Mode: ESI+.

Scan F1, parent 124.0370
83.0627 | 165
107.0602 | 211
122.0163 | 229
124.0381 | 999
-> Ion formula probably C4H7NNaO2+. A better scan would help confirm this. RT = 479 s

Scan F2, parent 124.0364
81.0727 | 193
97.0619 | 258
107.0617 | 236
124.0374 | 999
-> Ion formula probably C4H7NNaO2+. A better scan would help confirm this. RT = 479 s

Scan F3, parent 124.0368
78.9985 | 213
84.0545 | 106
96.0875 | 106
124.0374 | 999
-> Ion formula probably C4H7NNaO2+. A better scan would help confirm this. RT = 478 s

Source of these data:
Species: Homo sapiens
Acquired on: maXis
Extract: methanol-water (1:1)
Material: feces
Method: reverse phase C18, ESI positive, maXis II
Clinical group: liver cirrhosis
Project: twin study
Keywords: fecal, NAFLD, twins
